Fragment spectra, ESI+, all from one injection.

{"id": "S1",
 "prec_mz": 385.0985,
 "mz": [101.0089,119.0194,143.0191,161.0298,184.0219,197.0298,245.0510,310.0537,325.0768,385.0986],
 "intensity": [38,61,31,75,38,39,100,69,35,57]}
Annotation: Precursor loses C2H4O2 to 325.0768. CE 27.5.

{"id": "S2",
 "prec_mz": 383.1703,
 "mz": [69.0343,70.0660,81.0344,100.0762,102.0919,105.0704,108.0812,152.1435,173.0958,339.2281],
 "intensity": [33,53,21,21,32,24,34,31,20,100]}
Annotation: Small ions: 152.1435 C10H18N+, 108.0812 C7H10N+, 105.0704 C8H9+, 102.0919 C5H12NO+, 100.0762 C5H10NO+. CE 27.5.

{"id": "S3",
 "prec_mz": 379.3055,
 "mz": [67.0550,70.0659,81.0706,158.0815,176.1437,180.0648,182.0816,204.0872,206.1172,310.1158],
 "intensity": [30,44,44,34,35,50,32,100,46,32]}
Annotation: Small ions: 158.0815 C7H12NO3+. CE 27.5.

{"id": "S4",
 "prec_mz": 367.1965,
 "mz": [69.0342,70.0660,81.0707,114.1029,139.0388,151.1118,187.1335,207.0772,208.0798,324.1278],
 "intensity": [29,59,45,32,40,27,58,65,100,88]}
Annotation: Precursor loses C6H12O6 to 187.1335. Small ions: 151.1118 C10H15O+, 139.0388 C7H7O3+, 114.1029 C5H12N3+. CE 27.5.

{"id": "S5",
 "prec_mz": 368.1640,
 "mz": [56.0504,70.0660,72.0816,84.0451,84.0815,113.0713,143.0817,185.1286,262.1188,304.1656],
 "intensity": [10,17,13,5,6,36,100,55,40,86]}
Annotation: Best ion formula, uncertain: C17H26N3O4S+. Confidence 0.57. CE 27.5.

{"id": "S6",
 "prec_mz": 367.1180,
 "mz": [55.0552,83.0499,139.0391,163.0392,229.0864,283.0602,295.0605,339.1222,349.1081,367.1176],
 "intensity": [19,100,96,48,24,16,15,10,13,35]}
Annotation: Precursor loses H2O to 349.1081. Peaks explained: 229.0864 C14H13O3+, 163.0392 C9H7O3+, 139.0391 C7H7O3+, 83.0499 C5H7O+. C21H19O6+; most likely C21H18O6 as [M+H]+. No structure assigned. Confidence 0.84. CE 27.5.

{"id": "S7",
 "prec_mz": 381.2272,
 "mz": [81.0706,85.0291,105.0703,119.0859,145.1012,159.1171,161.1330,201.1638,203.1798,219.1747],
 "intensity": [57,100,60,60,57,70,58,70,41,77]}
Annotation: Precursor loses C6H10O5 to 219.1747, C6H12O6 to 201.1638. Small ions: 161.1330 C12H17+, 159.1171 C12H15+, 145.1012 C11H13+, 119.0859 C9H11+, 105.0703 C8H9+. CE 27.5.

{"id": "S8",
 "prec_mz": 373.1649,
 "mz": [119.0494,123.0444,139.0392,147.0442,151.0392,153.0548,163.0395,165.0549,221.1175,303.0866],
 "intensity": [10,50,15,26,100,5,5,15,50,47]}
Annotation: C21H25O6+; most likely C21H24O6 as [M+H]+. No structure assigned. Confidence 0.82. CE 27.5.

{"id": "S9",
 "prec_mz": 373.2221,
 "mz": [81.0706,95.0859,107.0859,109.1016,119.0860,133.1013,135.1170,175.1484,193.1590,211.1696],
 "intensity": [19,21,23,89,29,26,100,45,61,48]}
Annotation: Precursor loses C6H10O5 to 211.1696, C6H12O6 to 193.1590. C19H33O7+; most likely C19H32O7 as [M+H]+. No structure assigned. Class: Fatty Acyls. Confidence 0.95. CE 27.5.
Chance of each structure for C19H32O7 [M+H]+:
- CC1=CC(=O)CC(C)(C)C1CCC(C)OC1OC(CO)C(O)C(O)C1O, p=0.12
- none of these, p=0.88

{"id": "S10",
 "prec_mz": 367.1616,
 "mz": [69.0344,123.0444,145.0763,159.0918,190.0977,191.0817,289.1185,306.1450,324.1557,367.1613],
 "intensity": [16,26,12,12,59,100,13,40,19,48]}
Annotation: Precursor loses HNCO to 324.1557. Fragments: 306.1450 C15H20N3O4+, 191.0817 C10H11N2O2+, 190.0977 C10H12N3O+. C16H23N4O6+; most likely C16H22N4O6 as [M+H]+. No structure assigned. Confidence 0.73. CE 27.5.

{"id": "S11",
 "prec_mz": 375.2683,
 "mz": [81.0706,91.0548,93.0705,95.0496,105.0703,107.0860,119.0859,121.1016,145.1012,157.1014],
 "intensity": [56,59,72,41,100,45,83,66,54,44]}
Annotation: Best ion formula, uncertain: C27H35O+. Confidence 0.74. CE 27.5.
Chance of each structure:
- 3-hydroxy-10'-apo-alpha-carotenal, CC(C=CC=O)=CC=CC=C(C)C=CC=C(C)C=CC1C(C)=CC(O)CC1(C)C as [M+H-H2O]+, p=0.13
- CC(C=CC=O)=CC=CC=C(C)C=CC=C(C)C=CC1C(C)=CC=CC1(C)C as [M+H]+ (in silico), p=0.09
- none of these, p=0.78

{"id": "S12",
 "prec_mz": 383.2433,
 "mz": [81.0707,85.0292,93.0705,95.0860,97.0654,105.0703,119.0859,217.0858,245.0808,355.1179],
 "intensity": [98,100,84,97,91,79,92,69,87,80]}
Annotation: C21H35O6+; most likely C21H34O6 as [M+H]+. No structure assigned. Confidence 0.81. CE 27.5.

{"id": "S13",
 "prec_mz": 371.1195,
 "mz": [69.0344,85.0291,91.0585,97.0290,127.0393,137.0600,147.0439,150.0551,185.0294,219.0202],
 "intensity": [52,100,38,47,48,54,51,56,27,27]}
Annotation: Small ions: 137.0600 C8H9O2+, 127.0393 C6H7O3+, 97.0290 C5H5O2+. CE 27.5.

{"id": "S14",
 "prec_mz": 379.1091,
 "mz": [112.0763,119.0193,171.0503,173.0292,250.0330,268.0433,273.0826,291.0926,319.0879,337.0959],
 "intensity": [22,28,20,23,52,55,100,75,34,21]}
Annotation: Precursor loses C2H4O2 to 319.0879. Small ions: 112.0763 C6H10NO+. CE 27.5.

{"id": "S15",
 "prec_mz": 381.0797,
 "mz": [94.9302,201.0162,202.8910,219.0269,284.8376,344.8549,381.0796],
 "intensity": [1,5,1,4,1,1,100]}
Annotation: Precursor loses C6H10O5 to 219.0269, C6H12O6 to 201.0162. Best ion formula, uncertain: C15H18NaO10+. Confidence 0.78. CE 27.5.

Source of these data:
Study organism: Saraca dives
Mass spectrometer: Q Exactive
Title: Reference metabolome of Saraca dives, several tissues, redundant spectra removed
